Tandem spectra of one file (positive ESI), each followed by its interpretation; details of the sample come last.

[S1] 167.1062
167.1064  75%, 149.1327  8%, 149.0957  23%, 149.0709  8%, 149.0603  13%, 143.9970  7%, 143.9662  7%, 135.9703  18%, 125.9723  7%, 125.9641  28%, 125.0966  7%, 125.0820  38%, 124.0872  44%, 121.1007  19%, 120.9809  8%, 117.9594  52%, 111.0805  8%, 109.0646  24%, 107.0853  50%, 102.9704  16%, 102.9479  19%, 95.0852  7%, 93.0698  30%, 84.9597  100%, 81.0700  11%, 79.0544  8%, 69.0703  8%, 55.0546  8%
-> The ion is C10H15O2+. It comes off at 7.7 min.

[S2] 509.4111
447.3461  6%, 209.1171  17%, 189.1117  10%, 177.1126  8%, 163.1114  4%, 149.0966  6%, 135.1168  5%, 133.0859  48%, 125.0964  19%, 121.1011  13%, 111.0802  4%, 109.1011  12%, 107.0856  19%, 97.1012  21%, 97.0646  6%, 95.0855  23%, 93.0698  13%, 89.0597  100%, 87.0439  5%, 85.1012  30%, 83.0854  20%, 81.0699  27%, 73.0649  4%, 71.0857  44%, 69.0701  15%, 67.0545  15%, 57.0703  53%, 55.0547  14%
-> Small ions: 133.0859 C6H13O3+, 109.1011 C8H13+, 107.0856 C8H11+, 97.1012 C7H13+, 97.0646 C6H9O+, 95.0855 C7H11+, 93.0698 C7H9+, 89.0597 C4H9O2+, 87.0439 C4H7O2+, 85.1012 C6H13+, 83.0854 C6H11+, 81.0699 C6H9+, 71.0857 C5H11+, 69.0701 C5H9+, 67.0545 C5H7+, 57.0703 C4H9+, 55.0547 C4H7+. Possible markers: 133.0859 (polyethylene glycol unit), 89.0597 (polyethylene glycol unit). No formula scored well. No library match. It comes off at 7.2 min.

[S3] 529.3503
529.3527  54% (C32H49O6+ (precursor)), 511.3408  32% (C32H47O5+), 469.3286  23%, 451.3217  33% (C30H43O3+), 391.2996  9% (C28H39O+), 247.1331  8% (C15H19O3+), 219.1381  46% (C14H19O2+), 215.1797  8% (C16H23+), 205.1224  21% (C13H17O2+), 203.1797  32% (C15H23+), 201.1279  8% (C14H17O+), 189.1635  100% (C14H21+), 189.1274  9% (C13H17O+), 187.1120  44% (C13H15O+), 185.1322  9% (C14H17+), 161.1324  19% (C12H17+), 161.0963  9% (C11H13O+), 159.1167  20% (C12H15+), 147.1166  28% (C11H15+), 145.1007  17% (C11H13+), 135.1164  20% (C10H15+), 133.1010  19% (C10H13+), 121.1012  11%, 119.0854  35% (C9H11+), 109.1010  23% (C8H13+), 107.0854  10% (C8H11+), 95.0855  26% (C7H11+), 81.0699  22% (C6H9+)
-> Ion formula probably C32H49O6+. This spectrum alone may not be enough to confirm it. It comes off at 7.4 min.

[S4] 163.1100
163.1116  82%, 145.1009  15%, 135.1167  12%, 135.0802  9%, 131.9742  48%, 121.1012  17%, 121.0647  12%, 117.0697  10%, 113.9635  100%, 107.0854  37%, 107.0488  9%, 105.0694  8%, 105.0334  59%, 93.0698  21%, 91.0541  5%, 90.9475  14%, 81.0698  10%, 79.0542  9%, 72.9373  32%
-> Ion formula probably C11H15O+. It comes off at 7.6 min.

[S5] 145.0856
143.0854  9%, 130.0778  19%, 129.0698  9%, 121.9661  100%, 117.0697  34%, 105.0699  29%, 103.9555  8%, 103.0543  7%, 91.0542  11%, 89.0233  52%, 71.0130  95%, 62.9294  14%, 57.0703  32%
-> C7H13O3+; most likely C7H12O3 as [M+H]+. No structure assigned. It comes off at 7.3 min.

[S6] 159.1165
159.1168  100% (C12H15+ (precursor)), 144.0932  10% (C11H12+•), 141.0698  1%, 135.9703  10%, 132.0881  2%, 131.0854  22% (C10H11+), 130.0772  2%, 129.0703  2% (C10H9+), 123.0074  2%, 119.0855  5% (C9H11+), 117.9593  30%, 117.0696  14% (C9H9+), 105.0697  8% (C8H9+), 102.0912  7%, 94.9435  2%, 91.0543  3% (C7H7+), 76.9331  10%
-> C12H15+; most likely C12H16O as [M+H-H2O]+. No structure assigned. A better scan would help confirm this. It comes off at 7.5 min.
Candidates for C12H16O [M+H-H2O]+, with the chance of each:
1,6-dimethyl-3,4-dihydro-2H-naphthalen-1-ol, Cc1ccc2c(c1)CCCC2(C)O: 0.08
4,6-dimethyl-1,2,3,4-tetrahydronaphthalen-1-ol, Cc1ccc2c(c1)C(C)CCC2O: 0.08
2,2,4-trimethyl-1,3-dihydroinden-1-ol, Cc1cccc2c1CC(C)(C)C2O: 0.04
2,2,6-trimethyl-1,3-dihydroinden-1-ol, Cc1ccc2c(c1)C(O)C(C)(C)C2: 0.03
something else: 0.77

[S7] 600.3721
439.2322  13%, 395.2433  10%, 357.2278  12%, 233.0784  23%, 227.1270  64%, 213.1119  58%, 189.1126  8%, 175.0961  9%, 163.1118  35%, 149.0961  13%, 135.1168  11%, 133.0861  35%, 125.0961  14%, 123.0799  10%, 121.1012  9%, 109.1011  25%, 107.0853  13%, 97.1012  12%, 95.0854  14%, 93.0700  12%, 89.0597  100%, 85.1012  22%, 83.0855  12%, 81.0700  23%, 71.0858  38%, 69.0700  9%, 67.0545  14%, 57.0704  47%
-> Small ions: 163.1118 C11H15O+, 149.0961 C10H13O+, 135.1168 C10H15+, 133.0861 C6H13O3+, 109.1011 C8H13+, 107.0853 C8H11+, 97.1012 C7H13+, 95.0854 C7H11+, 93.0700 C7H9+, 89.0597 C4H9O2+, 85.1012 C6H13+, 83.0855 C6H11+, 81.0700 C6H9+, 71.0858 C5H11+, 69.0700 C5H9+, 67.0545 C5H7+. Possible markers: 133.0861 (polyethylene glycol unit), 89.0597 (polyethylene glycol unit). Tentative formulas, best first: C31H54NO10+ (score 0.41, explains 89%). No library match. It comes off at 7.0 min.

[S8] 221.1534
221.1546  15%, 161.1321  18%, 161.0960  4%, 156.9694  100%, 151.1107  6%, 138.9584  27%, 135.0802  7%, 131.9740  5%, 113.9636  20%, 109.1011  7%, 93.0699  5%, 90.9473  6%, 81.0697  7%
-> Ion formula probably C14H21O2+. Much of the strong signal is not assigned to this ion. It comes off at 7.9 min.

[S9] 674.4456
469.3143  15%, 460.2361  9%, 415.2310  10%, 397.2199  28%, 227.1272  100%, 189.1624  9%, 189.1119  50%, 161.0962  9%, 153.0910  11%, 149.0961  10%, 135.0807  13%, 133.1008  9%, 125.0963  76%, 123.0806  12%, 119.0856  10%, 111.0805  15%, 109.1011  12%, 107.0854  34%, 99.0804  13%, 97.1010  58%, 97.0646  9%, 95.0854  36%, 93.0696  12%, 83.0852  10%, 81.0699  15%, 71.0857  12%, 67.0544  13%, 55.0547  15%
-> Tentative formulas, best first: C35H64NO11+ (score 0.75, explains 95%). If right, neutral C35H60O11, [M+NH4]+. Under C35H64NO11+: fragment formulas: 469.3143 C26H45O7+, 415.2310 C21H35O8+, 227.1272 C12H19O4+, 189.1119 C9H17O4+, 161.0962 C11H13O+, 153.0910 C9H13O2+, 149.0961 C10H13O+, 133.1008 C10H13+, 119.0856 C9H11+, 111.0805 C7H11O+, 109.1011 C8H13+, 107.0854 C8H11+, 99.0804 C6H11O+, 97.1010 C7H13+, 97.0646 C6H9O+, 95.0854 C7H11+, 93.0696 C7H9+, 83.0852 C6H11+, 81.0699 C6H9+, 71.0857 C5H11+, 67.0544 C5H7+, 55.0547 C4H7+. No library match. It comes off at 7.1 min.

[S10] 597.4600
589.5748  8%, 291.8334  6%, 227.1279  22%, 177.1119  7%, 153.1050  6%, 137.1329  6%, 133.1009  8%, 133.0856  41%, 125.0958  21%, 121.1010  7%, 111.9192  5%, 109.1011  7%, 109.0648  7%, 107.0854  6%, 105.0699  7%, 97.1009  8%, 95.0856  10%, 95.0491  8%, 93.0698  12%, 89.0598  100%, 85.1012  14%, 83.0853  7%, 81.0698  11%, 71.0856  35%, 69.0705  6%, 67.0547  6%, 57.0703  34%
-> Small ions: 133.1009 C10H13+, 133.0856 C6H13O3+, 109.1011 C8H13+, 109.0648 C7H9O+, 107.0854 C8H11+, 105.0699 C8H9+, 97.1009 C7H13+, 95.0856 C7H11+, 95.0491 C6H7O+, 93.0698 C7H9+, 89.0598 C4H9O2+, 85.1012 C6H13+, 83.0853 C6H11+, 81.0698 C6H9+, 71.0856 C5H11+, 57.0703 C4H9+. Possible markers: 133.0856 (polyethylene glycol unit), 89.0598 (polyethylene glycol unit). Tentative formulas, best first: C30H66N2O7P+ (score 0.11, explains 96%). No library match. It comes off at 7.2 min.

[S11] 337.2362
302.8680  5%, 291.1956  9% (C18H27O3+), 232.1449  5%, 194.1257  5%, 193.1224  100% (C12H17O2+), 119.0852  5% (C9H11+), 109.1013  8% (C8H13+), 107.0855  5% (C8H11+), 99.0803  16% (C6H11O+), 95.0855  26% (C7H11+), 93.0696  9% (C7H9+), 91.9092  4%, 83.0856  5% (C6H11+), 81.0700  10% (C6H9+), 71.0857  10% (C5H11+), 69.0701  8% (C5H9+), 67.0542  7% (C5H7+), 55.0547  5% (C4H7+)
-> Ion formula probably C20H33O4+. A better scan would help confirm this. It comes off at 7.5 min.

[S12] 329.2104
329.2103  16% (C21H29O3+ (precursor)), 269.1896  12% (C19H25O+), 187.1115  100% (C13H15O+), 109.1009  5% (C8H13+), 95.0855  11% (C7H11+)
-> Tentatively methyl 7-oxodehydroabietate, COC(=O)C1(C)CCCC2(C)c3ccc(C(C)C)cc3C(=O)CC12 or a related isomer (C21H28O3, [M+H]+). Class: Prenol lipids. It comes off at 7.1 min.
Candidates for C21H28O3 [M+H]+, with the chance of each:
methyl 7-oxodehydroabietate, COC(=O)C1(C)CCCC2(C)c3ccc(C(C)C)cc3C(=O)CC12: 0.36
COC(=O)C1(C)CCCC2(C)c3cc(O)c(C(C)C)cc3C=CC12: 0.06
C=C(C)c1cc(O)cc2c1CCC1C(C)(C(=O)OC)CCCC21C: 0.05
something else: 0.53

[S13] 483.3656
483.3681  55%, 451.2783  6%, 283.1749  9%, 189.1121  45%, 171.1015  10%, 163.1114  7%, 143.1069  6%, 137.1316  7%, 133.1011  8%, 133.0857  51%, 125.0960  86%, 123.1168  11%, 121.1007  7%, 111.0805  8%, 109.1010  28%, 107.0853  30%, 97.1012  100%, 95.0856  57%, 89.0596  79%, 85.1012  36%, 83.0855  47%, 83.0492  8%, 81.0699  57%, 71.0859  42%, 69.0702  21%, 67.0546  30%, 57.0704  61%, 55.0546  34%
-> Small ions: 171.1015 C9H15O3+, 163.1114 C11H15O+, 143.1069 C8H15O2+, 133.1011 C10H13+, 133.0857 C6H13O3+, 123.1168 C9H15+, 111.0805 C7H11O+, 109.1010 C8H13+, 107.0853 C8H11+, 97.1012 C7H13+, 95.0856 C7H11+, 89.0596 C4H9O2+, 85.1012 C6H13+, 83.0855 C6H11+, 83.0492 C5H7O+, 81.0699 C6H9+, 71.0859 C5H11+, 69.0702 C5H9+, 67.0546 C5H7+, 55.0546 C4H7+. Possible markers: 133.0857 (polyethylene glycol unit), 89.0596 (polyethylene glycol unit). Tentative formulas, best first: C28H51O6+ (score 0.36, explains 91%). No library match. It comes off at 7.5 min.

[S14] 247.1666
247.1679  13% (C12H19N6+ (precursor)), 191.1055  13%, 187.1472  14%, 124.0868  100% (C6H10N3+), 121.1009  7%, 107.0853  6% (C8H11+)
-> The ion is C12H19N6+. A better scan would help confirm this. It comes off at 7.9 min.

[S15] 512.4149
189.1117  8% (C9H17O4+), 177.1125  14% (C8H17O4+), 153.0906  5% (C9H13O2+), 149.0959  4% (C10H13O+), 133.0858  51% (C6H13O3+), 127.1113  5% (C8H15O+), 125.0958  23%, 109.1013  13% (C8H13+), 107.0855  4% (C8H11+), 99.0440  7% (C5H7O2+), 97.1010  21% (C7H13+), 97.0647  5% (C6H9O+), 95.0854  18% (C7H11+), 93.0698  5% (C7H9+), 89.0597  100% (C4H9O2+), 87.0441  5% (C4H7O2+), 85.1011  21% (C6H13+), 83.0855  14% (C6H11+), 81.0698  18% (C6H9+), 79.0543  4% (C6H7+), 73.0649  4% (C4H9O+), 71.0858  35% (C5H11+), 69.0702  13% (C5H9+), 67.0544  12% (C5H7+), 57.0703  43% (C4H9+), 55.0546  7% (C4H7+)
-> Tentatively Dodecylheptaglycol, CCCCCCCCCCCCOCCOCCOCCOCCOCCOCCOCCO or a related isomer (C26H54O8, [M+NH4]+). It comes off at 7.1 min.
Candidates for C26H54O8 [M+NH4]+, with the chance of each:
Dodecylheptaglycol, CCCCCCCCCCCCOCCOCCOCCOCCOCCOCCOCCO: 0.56
something else: 0.44

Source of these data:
Organism: Homo sapiens
MS platform: Q Exactive
Study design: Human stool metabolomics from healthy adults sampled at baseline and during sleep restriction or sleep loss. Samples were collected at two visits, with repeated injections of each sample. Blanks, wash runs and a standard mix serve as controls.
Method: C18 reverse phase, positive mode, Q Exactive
Time: visit 1
Material: stool
Treatment: sleep restriction/sleep loss
Extract: ethanol-water (9:1)
Title: ONR Primary - Stool
